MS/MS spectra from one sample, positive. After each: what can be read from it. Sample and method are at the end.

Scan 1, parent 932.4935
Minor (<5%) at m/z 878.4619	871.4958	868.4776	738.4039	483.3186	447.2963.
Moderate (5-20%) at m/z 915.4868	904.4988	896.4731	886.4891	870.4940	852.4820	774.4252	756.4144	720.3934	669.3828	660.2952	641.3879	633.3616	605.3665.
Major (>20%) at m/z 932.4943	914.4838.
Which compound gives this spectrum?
Losses from the precursor: H2O to 914.4838, CO to 904.4988, 2 H2O to 896.4731, CH2O2 to 886.4891. RT = 340 s

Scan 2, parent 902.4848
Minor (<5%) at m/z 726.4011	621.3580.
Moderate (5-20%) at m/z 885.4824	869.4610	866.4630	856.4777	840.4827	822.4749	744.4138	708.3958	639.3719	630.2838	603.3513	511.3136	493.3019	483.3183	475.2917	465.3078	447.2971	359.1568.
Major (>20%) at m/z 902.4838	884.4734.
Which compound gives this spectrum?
Losses from the precursor: H2O to 884.4734, 2 H2O to 866.4630, CH2O2 to 856.4777. RT = 341 s

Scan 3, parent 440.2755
Minor (<5%) at m/z 405.2585	311.1464	237.1104	232.0931	215.0864	177.0875	153.0909	131.0816 [C5H11N2O2+]	123.0805	123.0416	113.0598	111.0806.
Moderate (5-20%) at m/z 423.2686	404.2548 [C22H34N3O4+ loss of 2 H2O]	379.2787	150.0664 [C7H8N3O+].
Major (>20%) at m/z 440.2761 [C22H38N3O6+ (precursor)]	422.2654 [C22H36N3O5+ loss of H2O]	378.2755 [C21H36N3O3+ loss of CH2O3]	214.0825 [C8H12N3O4+]	196.0719 [C8H10N3O3+]	170.0927 [C7H12N3O2+].
Annotation?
Ion formula probably C22H38N3O6+. Estimated probability 0.80. RT = 341 s

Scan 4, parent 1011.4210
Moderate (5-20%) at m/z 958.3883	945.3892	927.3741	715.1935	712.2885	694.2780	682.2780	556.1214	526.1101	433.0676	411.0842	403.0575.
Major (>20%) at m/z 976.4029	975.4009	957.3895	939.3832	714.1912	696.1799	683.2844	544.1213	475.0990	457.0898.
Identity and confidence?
Losses from the precursor: 2 H2O to 975.4009, 3 H2O to 957.3895. RT = 342 s

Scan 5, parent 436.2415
Minor (<5%) at m/z 419.2333	400.2214	390.2367 [C19H33N3NaO4+ loss of CH2O2]	374.2423	363.2451	344.2311 [C18H31N3NaO2+ loss of C2H4O4]	336.1784	289.1544	262.1781	255.0785	208.0694	180.0744	130.0650.
Moderate (5-20%) at m/z 418.2319 [C20H33N3NaO5+ loss of H2O]	254.0750 [C8H13N3NaO5+ loss of C12H22O].
Major (>20%) at m/z 436.2423 [C20H35N3NaO6+ (precursor)]	362.2418 [C18H33N3NaO3+ loss of C2H2O3]	123.0530 [C4H8N2NaO+].
Identity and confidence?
Ion C20H35N3NaO6+, likely [M+Na]+ of C20H35N3O6; structure open. This ion alone may not settle the call. Estimated probability 0.79. RT = 346 s

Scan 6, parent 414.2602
Minor (<5%) at m/z 397.2529	368.2550	360.2283	286.2013	268.1910	232.0930 [C8H14N3O5+ loss of C12H22O]	215.0862	197.0753	183.1745	168.0769	109.1013	102.0744.
Moderate (5-20%) at m/z 396.2495 [C20H34N3O5+ loss of H2O]	379.2424	322.2491 [C18H32N3O2+ loss of C2H4O4]	314.1963 [C16H28NO5+ loss of C4H8N2O]	186.0874 [C7H12N3O3+].
Major (>20%) at m/z 378.2390 [C20H32N3O4+ loss of 2 H2O]	214.0823 [C8H12N3O4+]	196.0717 [C8H10N3O3+]	104.0342 [C3H6NO3+]	101.0710 [C4H9N2O+].
Best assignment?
Ion C20H36N3O6+, likely [M+H]+ of C20H35N3O6; structure open. Likely class: Carboxylic acids and derivatives. Estimated probability 0.85. RT = 346 s

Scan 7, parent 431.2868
Minor (<5%) at m/z 368.2555	360.2279	350.2445	315.2000	286.2015	268.1910	215.0863	197.0755	183.1746	109.1013.
Moderate (5-20%) at m/z 397.2533	379.2427	322.2494 [C18H32N3O2+ loss of C2H7NO4]	314.1966 [C16H28NO5+ loss of C4H11N3O]	232.0932 [C8H14N3O5+ loss of C12H25NO]	186.0875 [C7H12N3O3+]	104.0343 [C3H6NO3+].
Major (>20%) at m/z 396.2498 [C20H34N3O5+ loss of H2O + NH3]	378.2393 [C20H32N3O4+ loss of 2 H2O + NH3]	214.0825 [C8H12N3O4+]	196.0719 [C8H10N3O3+]	101.0711 [C4H9N2O+].
Which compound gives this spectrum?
Ion formula probably C20H39N4O6+. This ion alone may not settle the call. Estimated probability 0.89. RT = 347 s

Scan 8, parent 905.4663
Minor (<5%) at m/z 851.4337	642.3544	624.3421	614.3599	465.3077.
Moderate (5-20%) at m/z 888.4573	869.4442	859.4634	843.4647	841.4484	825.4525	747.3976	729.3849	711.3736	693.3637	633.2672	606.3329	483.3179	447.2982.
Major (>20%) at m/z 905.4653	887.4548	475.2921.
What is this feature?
Losses from the precursor: H2O to 887.4548, 2 H2O to 869.4442, CH2O2 to 859.4634, CH2O2 + H2O to 841.4484. RT = 354 s

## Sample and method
Organism: Pseudomonas sp. GV021
Acquired on: Q Exactive
Run details: material: culture supernatant; strain: Pseudomonas sp. GV021; extract: methanol-water (1:1); method: C18 reverse phase, positive mode, Q Exactive; medium: R2A
Study: Populus trees 153 microbial isolates
Keywords: Populus tree, Plant-microbiome
